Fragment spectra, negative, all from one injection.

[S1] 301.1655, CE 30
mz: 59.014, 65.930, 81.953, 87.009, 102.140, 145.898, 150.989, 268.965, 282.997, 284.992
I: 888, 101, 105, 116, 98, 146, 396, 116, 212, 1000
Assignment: Fragment formulas: 87.009 C3H3O3-, 59.014 C2H3O2-. Ion formula probably C15H25O6-. The spectrum may be mixed. Observed at 0.9 min.

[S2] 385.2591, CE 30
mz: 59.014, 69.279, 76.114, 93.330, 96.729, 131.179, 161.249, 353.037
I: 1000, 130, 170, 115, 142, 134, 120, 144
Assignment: Composition C21H37O6-; not identified further. A better scan would help confirm this. Estimated probability 0.96. The spectrum may be mixed. Observed at 0.9 min.

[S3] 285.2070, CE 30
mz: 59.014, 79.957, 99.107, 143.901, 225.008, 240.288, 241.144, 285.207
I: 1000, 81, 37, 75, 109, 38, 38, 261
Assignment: Ion formula probably C16H29O4-. Estimated probability 0.86. The spectrum may be mixed. Observed at 0.9 min.

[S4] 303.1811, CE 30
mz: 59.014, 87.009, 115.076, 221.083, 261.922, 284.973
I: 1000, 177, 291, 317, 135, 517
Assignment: Ion formula probably C15H27O6-. Estimated probability 0.57. The spectrum may be mixed. Observed at 0.9 min.

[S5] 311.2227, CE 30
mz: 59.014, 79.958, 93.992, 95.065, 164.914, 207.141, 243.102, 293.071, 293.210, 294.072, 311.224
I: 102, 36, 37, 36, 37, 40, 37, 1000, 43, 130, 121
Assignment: Ion formula probably C18H31O4-. Another ion of the same compound would help confirm this. Much of the strong signal is not assigned to this ion. The spectrum may be mixed. Observed at 0.9 min.

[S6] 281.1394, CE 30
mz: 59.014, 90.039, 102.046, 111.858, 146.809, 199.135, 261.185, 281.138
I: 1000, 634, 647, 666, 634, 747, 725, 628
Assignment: Ion formula probably C15H21O5-. The spectrum may be mixed. Observed at 0.9 min.

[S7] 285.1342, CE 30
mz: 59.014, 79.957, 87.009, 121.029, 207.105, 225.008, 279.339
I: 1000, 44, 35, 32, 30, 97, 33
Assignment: Ion formula probably C14H21O6-. A better scan would help confirm this. Estimated probability 0.84. The spectrum may be mixed. Observed at 0.9 min.

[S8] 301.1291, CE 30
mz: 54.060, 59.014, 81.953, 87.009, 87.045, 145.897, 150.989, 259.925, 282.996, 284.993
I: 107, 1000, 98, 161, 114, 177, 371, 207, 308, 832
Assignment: Ion formula probably C14H21O7-. A better scan would help confirm this. Estimated probability 0.83. The spectrum may be mixed. Observed at 0.9 min.

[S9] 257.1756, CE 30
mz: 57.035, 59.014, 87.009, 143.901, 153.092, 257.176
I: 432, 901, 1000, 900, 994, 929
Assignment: Peaks explained: 153.092 C9H13O2-, 87.009 C3H3O3-, 59.014 C2H3O2-, 57.035 C3H5O-. Ion formula probably C14H25O4-. Estimated probability 0.69. The spectrum may be mixed. Observed at 0.9 min.

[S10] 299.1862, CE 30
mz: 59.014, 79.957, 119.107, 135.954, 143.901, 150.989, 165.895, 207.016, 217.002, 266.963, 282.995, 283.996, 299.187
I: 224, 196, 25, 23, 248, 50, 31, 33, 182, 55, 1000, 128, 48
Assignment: Ion formula probably C16H27O5-. Another ion of the same compound would help confirm this. The spectrum may be mixed. Observed at 0.9 min.

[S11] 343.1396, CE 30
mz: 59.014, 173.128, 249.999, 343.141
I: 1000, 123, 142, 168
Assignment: Ion formula probably C16H23O8-. Estimated probability 0.74. The spectrum may be mixed. Observed at 0.9 min.

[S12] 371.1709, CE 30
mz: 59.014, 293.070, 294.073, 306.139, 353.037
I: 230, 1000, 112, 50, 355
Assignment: Ion formula probably C18H27O8-. A better scan would help confirm this. Much of the strong signal is not assigned to this ion. The spectrum may be mixed. Observed at 0.9 min.

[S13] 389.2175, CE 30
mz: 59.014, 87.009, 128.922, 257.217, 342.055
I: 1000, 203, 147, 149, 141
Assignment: Ion formula probably C19H33O8-. Estimated probability 0.87. The spectrum may be mixed. Observed at 0.9 min.

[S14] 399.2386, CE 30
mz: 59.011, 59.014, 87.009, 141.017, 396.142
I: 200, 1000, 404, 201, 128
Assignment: Fragments: 87.009 C3H3O3-, 59.014 C2H3O2-. Ion formula probably C21H35O7-. Estimated probability 0.85. The spectrum may be mixed. Observed at 0.9 min.

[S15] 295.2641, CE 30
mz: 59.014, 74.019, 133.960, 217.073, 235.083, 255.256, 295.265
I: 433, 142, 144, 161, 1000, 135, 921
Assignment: Ion formula probably C19H35O2-. A better scan would help confirm this. The spectrum may be mixed. Observed at 0.9 min.

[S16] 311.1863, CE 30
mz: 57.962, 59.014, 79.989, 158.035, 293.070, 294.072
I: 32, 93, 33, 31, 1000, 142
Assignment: Ion formula probably C17H27O5-. Another ion of the same compound would help confirm this. Much of the strong signal is not assigned to this ion. The spectrum may be mixed. Observed at 0.9 min.

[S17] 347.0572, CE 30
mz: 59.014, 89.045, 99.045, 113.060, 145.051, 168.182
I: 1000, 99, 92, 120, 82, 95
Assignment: Formula: undetermined. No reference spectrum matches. The spectrum may be mixed. Observed at 0.9 min.

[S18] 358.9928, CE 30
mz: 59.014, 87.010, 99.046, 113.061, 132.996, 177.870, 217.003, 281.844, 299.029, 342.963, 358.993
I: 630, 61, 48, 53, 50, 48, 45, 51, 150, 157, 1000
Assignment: Candidate ion formulas, none certain: C9H13O11P2-, score 0.22. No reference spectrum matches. The spectrum may be mixed. Observed at 0.9 min.

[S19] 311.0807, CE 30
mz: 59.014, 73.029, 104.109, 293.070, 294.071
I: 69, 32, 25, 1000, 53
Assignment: Losses from the precursor: H2O to 293.070. Candidate ion formulas, none certain: C11H19O8S-, score 0.09. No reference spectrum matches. The spectrum may be mixed. Observed at 0.9 min.

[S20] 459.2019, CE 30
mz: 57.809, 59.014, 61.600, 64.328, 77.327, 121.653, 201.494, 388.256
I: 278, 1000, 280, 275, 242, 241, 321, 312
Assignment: Composition C25H31O8-; not identified further. A better scan would help confirm this. Much of the strong signal is not assigned to this ion. The spectrum may be mixed. Observed at 0.9 min.

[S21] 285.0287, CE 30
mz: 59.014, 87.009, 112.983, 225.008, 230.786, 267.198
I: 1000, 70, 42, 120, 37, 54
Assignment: Formula: undetermined. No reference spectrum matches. The spectrum may be mixed. Observed at 0.9 min.

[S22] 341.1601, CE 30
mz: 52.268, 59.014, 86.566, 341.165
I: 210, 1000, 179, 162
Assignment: Composition C17H25O7-; not identified further. A better scan would help confirm this. Estimated probability 0.96. The spectrum may be mixed. Observed at 0.9 min.

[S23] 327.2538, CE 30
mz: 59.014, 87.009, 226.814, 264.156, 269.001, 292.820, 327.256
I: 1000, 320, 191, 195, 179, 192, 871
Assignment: Candidate ion formulas, none certain: C19H35O4-, score 0.71. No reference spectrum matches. The spectrum may be mixed. Observed at 0.9 min.

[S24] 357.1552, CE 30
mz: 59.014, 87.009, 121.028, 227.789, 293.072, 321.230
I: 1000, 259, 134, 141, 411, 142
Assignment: Ion formula probably C17H25O8-. Estimated probability 0.67. The spectrum may be mixed. Observed at 0.9 min.

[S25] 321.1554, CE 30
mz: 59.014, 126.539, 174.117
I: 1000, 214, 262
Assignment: Composition C14H25O8-; not identified further. A better scan would help confirm this. Estimated probability 0.95. The spectrum may be mixed. Observed at 0.9 min.

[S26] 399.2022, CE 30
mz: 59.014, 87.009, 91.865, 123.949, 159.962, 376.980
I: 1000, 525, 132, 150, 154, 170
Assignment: Assigned ions: 87.009 C3H3O3-, 59.014 C2H3O2-. Ion formula probably C20H31O8-. Estimated probability 0.79. The spectrum may be mixed. Observed at 0.9 min.

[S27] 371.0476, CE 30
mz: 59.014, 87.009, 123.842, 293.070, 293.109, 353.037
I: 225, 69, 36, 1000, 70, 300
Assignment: Losses from the precursor: H2O to 353.037. Formula: undetermined. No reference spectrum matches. The spectrum may be mixed. Observed at 0.9 min.

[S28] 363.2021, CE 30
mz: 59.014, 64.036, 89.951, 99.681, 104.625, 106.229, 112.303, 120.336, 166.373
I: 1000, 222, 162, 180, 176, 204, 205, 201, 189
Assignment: Ion formula probably C17H31O8-. Much of the strong signal is not assigned to this ion. The spectrum may be mixed. Observed at 0.9 min.

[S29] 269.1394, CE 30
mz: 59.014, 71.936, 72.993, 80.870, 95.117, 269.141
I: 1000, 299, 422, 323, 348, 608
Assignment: Fragments: 72.993 C2HO3-, 59.014 C2H3O2-. Ion formula probably C14H21O5-. Estimated probability 0.88. The spectrum may be mixed. Observed at 0.9 min.

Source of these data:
Organism: Caenorhabditis elegans
MS platform: Thermo Orbitrap ID-X Tribrid
Study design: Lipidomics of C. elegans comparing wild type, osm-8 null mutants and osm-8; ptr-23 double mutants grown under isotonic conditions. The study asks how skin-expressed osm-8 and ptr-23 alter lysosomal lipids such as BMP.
Method: negative mode lipidomics, C18
Genotype: osm-8(dr170) mutant
Time: day 1 adult
Material: whole worms (day 1 adults)
Medium: NGM plates with OP50, 51 mM NaCl
Title: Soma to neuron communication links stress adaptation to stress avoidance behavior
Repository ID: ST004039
